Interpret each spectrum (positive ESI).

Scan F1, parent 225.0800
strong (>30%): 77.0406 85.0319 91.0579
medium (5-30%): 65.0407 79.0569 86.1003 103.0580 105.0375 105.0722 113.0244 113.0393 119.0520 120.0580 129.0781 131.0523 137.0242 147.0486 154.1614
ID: Formula: undetermined. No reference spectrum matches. Retention 1.2 min.

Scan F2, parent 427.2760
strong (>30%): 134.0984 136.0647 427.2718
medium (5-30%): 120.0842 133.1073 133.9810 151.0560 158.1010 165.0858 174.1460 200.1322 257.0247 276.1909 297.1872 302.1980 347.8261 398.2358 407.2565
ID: Fragments with one fitting formula: 151.0560 C12H7+. Formula: undetermined. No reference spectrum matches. Retention 1.4 min.

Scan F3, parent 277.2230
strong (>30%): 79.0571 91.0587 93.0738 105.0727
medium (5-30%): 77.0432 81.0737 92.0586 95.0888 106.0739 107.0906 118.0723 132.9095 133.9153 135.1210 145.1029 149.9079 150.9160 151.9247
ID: Formula: undetermined. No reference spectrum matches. Retention 1.2 min.

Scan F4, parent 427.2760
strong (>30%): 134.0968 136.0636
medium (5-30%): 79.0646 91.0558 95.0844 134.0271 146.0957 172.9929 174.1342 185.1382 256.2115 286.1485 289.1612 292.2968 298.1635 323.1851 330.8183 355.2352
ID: Fragments with one fitting formula: 134.0968 C9H12N+. Formula: undetermined. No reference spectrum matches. Retention 1.5 min.

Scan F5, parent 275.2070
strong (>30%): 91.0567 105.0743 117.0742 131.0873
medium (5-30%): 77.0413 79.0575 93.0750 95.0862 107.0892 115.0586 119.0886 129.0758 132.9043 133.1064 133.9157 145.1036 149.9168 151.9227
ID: Formula: undetermined. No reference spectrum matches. Retention 1.4 min.

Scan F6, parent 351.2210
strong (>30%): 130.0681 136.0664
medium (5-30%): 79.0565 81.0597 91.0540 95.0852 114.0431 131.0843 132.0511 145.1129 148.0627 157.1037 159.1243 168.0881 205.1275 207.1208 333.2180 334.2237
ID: Fragments with one fitting formula: 148.0627 C6H6N5+. Formula: undetermined. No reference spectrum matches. Retention 1.2 min.

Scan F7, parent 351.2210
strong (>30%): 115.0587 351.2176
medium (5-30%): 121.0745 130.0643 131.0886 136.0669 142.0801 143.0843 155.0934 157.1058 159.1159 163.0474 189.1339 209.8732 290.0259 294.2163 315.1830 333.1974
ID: Ion formula probably C20H31O5+. A better scan would help confirm this. Some main peaks are unassigned, so the spectrum may be mixed. Retention 1.3 min.

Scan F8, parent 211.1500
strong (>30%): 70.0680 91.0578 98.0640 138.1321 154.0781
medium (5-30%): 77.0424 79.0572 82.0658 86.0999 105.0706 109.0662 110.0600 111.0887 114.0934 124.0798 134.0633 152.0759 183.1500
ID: Fragments with one fitting formula: 105.0706 C8H9+. Formula: undetermined. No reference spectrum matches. Retention 1.1 min.

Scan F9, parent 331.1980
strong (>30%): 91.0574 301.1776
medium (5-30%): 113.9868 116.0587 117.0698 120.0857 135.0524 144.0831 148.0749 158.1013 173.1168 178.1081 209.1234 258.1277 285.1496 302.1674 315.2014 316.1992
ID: Formula: undetermined. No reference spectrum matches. Retention 1.3 min.

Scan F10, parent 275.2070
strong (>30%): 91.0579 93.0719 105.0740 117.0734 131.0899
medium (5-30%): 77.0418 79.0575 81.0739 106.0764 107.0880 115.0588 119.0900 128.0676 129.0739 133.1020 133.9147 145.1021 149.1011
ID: Formula: undetermined. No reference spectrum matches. Retention 1.4 min.

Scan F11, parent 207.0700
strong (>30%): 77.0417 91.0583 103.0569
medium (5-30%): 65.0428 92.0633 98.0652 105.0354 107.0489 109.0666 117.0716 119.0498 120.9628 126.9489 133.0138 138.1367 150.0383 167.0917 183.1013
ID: Ion formula probably C8H15O4S+. Retention 1.2 min.

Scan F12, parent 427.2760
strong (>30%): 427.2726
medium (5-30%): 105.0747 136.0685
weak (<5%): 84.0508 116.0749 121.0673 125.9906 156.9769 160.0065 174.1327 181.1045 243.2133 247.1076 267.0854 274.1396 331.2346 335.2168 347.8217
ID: Formula: undetermined. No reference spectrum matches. Retention 1.4 min.

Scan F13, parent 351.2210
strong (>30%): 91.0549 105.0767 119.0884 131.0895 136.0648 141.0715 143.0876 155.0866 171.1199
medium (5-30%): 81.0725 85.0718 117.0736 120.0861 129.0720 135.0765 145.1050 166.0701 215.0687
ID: Ion formula probably C20H31O5+. A better scan would help confirm this. Some main peaks are unassigned, so the spectrum may be mixed. Retention 1.3 min.

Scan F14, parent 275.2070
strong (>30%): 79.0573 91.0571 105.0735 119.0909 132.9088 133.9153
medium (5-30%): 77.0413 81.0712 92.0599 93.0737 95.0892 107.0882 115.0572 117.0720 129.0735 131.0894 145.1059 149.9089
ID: Formula: undetermined. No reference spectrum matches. Retention 1.5 min.

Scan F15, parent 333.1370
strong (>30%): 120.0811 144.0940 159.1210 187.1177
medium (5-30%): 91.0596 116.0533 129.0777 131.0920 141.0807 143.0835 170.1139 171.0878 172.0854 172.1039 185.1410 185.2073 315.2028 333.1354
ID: Fragments with one fitting formula: 120.0811 C8H10N+. Formula: undetermined. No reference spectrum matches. Retention 1.2 min.

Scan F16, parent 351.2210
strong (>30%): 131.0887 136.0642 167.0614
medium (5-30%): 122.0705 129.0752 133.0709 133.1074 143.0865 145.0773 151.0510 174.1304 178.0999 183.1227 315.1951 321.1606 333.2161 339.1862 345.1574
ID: Fragments with one fitting formula: 145.0773 C9H9N2+, 143.0865 C11H11+. Formula: undetermined. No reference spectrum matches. Retention 1.2 min.

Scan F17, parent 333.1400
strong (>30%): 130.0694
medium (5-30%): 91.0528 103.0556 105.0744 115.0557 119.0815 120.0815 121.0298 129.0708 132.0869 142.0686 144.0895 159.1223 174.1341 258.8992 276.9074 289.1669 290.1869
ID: Fragments with one fitting formula: 129.0708 C10H9+, 120.0815 C8H10N+, 115.0557 C9H7+, 103.0556 C8H7+. Formula: undetermined. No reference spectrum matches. Retention 1.2 min.

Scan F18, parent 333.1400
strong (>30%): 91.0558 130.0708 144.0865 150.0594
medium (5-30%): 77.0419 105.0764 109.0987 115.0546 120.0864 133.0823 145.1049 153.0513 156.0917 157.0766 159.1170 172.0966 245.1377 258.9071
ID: Fragments with one fitting formula: 157.0766 C10H9N2+, 115.0546 C9H7+. Formula: undetermined. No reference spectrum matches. Retention 1.2 min.

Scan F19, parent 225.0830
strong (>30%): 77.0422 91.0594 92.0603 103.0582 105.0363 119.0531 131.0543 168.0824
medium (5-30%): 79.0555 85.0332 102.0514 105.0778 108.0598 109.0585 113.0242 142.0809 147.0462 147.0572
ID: Formula: undetermined. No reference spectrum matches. Retention 1.3 min.

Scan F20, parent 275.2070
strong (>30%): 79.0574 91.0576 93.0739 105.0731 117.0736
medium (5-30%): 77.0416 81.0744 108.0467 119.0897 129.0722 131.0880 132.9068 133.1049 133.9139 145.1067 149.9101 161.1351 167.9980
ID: Formula: undetermined. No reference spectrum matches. Retention 1.4 min.

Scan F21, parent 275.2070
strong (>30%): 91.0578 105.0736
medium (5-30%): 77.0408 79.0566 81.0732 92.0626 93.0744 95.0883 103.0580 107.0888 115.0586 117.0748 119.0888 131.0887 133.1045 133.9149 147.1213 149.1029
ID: Candidate ion formulas, none certain: C15H31O2S+ 0.15. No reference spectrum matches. Retention 1.4 min.

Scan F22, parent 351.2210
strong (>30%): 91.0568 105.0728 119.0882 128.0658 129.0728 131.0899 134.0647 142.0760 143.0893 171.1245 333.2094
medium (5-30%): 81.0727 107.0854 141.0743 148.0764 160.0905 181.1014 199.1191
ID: Losses from the precursor: H2O to 333.2094. Fragments with one fitting formula: 171.1245 C7H15N4O+. Formula: undetermined. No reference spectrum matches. Retention 1.4 min.

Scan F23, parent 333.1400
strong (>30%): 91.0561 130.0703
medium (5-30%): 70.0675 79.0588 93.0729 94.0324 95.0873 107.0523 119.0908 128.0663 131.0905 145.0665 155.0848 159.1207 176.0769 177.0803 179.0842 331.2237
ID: Formula: undetermined. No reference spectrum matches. Retention 1.2 min.

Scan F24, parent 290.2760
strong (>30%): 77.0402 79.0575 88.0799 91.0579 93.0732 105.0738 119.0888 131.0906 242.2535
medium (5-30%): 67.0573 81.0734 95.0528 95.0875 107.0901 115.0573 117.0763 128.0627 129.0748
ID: Formula: undetermined. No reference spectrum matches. Retention 1.1 min.

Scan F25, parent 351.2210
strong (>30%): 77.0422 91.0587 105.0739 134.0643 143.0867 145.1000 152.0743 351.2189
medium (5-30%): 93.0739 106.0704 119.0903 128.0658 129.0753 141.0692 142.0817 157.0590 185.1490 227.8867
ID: Ion formula probably C20H31O5+. A better scan would help confirm this. Some main peaks are unassigned, so the spectrum may be mixed. Retention 1.4 min.

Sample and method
Sample origin: Gaeumannomyces graminis
Acquired on: Xevo G2 Q-Tof
Preparation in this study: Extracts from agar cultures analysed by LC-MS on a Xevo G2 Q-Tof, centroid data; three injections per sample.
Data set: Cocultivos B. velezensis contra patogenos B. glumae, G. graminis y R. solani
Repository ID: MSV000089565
